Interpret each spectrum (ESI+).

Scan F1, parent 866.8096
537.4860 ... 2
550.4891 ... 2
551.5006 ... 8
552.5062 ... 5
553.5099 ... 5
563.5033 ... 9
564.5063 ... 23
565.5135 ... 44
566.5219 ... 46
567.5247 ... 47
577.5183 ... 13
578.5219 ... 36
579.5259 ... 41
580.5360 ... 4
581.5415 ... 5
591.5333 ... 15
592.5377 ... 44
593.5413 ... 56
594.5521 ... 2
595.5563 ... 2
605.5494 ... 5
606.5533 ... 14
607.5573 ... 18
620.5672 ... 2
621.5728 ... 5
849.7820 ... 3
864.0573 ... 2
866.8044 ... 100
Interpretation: The ion is C54H106NO6+. Likely class: Glycerolipids. What was isolated is the M+2 isotope of that ion. Confidence 0.92. Observed at 10.6 min.

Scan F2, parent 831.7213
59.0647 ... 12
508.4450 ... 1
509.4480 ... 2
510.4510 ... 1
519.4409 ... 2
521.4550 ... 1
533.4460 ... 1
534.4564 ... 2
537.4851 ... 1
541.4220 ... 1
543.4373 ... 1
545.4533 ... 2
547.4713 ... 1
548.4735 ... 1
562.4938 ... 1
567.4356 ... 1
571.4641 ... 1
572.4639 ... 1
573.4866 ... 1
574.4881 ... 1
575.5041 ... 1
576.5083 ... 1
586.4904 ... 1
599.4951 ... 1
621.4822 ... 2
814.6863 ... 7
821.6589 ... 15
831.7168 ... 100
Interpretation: The ion is C51H95N2O6+. This ion alone may not settle the call. Observed at 9.6 min.

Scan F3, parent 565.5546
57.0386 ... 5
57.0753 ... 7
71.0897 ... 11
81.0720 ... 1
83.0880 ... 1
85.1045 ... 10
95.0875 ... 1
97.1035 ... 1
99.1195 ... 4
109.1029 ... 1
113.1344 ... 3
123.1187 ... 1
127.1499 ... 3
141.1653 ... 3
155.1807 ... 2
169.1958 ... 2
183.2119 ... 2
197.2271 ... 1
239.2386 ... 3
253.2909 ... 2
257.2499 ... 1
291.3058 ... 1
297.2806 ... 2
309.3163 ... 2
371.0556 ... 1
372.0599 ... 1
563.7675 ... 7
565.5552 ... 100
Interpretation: Small ions: 169.1958 C12H25+, 155.1807 C11H23+. Observed at 11.1 min.

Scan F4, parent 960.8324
59.0652 ... 2
599.5023 ... 5 <C39H67O4+>
601.5183 ... 8 <C39H69O4+>
603.5320 ... 9 <C39H71O4+>
605.5479 ... 7 <C39H73O4+>
607.5596 ... 2
615.4958 ... 8 <C39H67O5+>
617.5175 ... 2 <C39H69O5+>
618.5196 ... 3 <C39H70O5+•>
619.5275 ... 4 <C39H71O5+>
621.5370 ... 2 <C38H71NO5+•>
627.5341 ... 3 <C41H71O4+>
631.4897 ... 2 <C39H67O6+>
631.5657 ... 10 <C41H75O4+>
633.5103 ... 3 <C39H69O6+>
633.5803 ... 2 <C41H77O4+>
641.5110 ... 2
643.5273 ... 10 <C41H71O5+>
659.5241 ... 8 <C41H71O6+>
661.5382 ... 5 <C41H73O6+>
825.6924 ... 2
883.7669 ... 3 <C56H101NO6+•>
907.7746 ... 6 <C59H103O6+ (2 H2O + NH3 lost)>
909.7897 ... 11
925.7830 ... 15 <C59H105O7+ (H2O + NH3 lost)>
942.8120 ... 4 <C59H108NO7+ (H2O lost)>
943.7950 ... 4 <C59H107O8+ (NH3 lost)>
960.8255 ... 100 <C59H110NO8+ precursor>
Interpretation: Ion formula probably C59H110NO8+. Likely class: Glycerolipids. Confidence 0.87. Observed at 9.4 min.

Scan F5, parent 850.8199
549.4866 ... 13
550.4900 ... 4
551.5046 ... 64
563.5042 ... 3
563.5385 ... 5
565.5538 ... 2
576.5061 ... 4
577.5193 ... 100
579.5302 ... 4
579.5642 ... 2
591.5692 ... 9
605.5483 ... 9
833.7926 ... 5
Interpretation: Ion formula probably C54H108NO5+. Observed at 10.9 min.

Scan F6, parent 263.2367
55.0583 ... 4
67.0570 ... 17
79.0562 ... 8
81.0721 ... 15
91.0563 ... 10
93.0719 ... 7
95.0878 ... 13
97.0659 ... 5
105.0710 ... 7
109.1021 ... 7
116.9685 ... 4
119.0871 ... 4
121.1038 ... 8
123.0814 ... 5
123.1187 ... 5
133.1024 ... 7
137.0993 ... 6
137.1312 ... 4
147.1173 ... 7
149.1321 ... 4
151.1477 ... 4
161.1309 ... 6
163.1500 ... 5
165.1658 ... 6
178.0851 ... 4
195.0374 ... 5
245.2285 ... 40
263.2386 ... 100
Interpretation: Small ions: 149.1321 C11H17+, 147.1173 C11H15+, 133.1024 C10H13+, 123.0814 C8H11O+, 109.1021 C8H13+, 105.0710 C8H9+, 97.0659 C6H9O+. Observed at 9.4 min.

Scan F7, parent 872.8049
254.2864 ... 2
263.2375 ... 3
549.4889 ... 3
551.5044 ... 3
551.5369 ... 4
573.4867 ... 28 <C37H65O4+>
575.5004 ... 60 <C37H67O4+>
577.5159 ... 10 <C37H69O4+>
587.5092 ... 9
588.4231 ... 2
589.5175 ... 7 <C38H69O4+>
590.6237 ... 4 <C40H80NO+>
599.5016 ... 35
601.5169 ... 100 <C39H69O4+>
603.5280 ... 2
615.5316 ... 10 <C40H71O4+>
616.6354 ... 4
837.7238 ... 4
854.7225 ... 9
855.7407 ... 18
Interpretation: Ion formula probably C56H106NO5+. This ion alone may not settle the call. Confidence 0.90. Observed at 10.7 min.

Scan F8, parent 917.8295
59.0647 ... 22
135.1170 ... 1
247.2402 ... 1
265.2521 ... 2 <C18H33O+>
339.2878 ... 2 <C21H39O3+>
529.4925 ... 1
575.5009 ... 2
577.5178 ... 2
601.5170 ... 6
602.5218 ... 1
603.5313 ... 14
604.5728 ... 3
604.9439 ... 1
605.1544 ... 1
605.5447 ... 6 <C34H73N2O6+>
617.5394 ... 1
618.5468 ... 1 <C39H72NO4+>
619.5524 ... 1
620.5621 ... 1
629.5427 ... 2 <C36H73N2O6+>
631.5565 ... 1
867.7830 ... 1
885.7930 ... 1
900.8074 ... 1 <C57H106NO6+ (NH3 lost)>
902.8267 ... 1
914.9103 ... 1
914.9501 ... 1
917.8260 ... 100 <C57H109N2O6+ precursor>
Interpretation: The ion is C57H109N2O6+. This ion alone may not settle the call. Confidence 0.97. Observed at 10.5 min.

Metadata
Source: Homo sapiens
This injection: material: white subcutaneous adipose tissue; method: QTOF positive mode
Dataset: Metabolomics Workbench ST000662 - GNPS - Lipidomics of hormone-sensitive lipase variants
Tags: Metabolomics Workbench, ST000662, MS analysis
Accession: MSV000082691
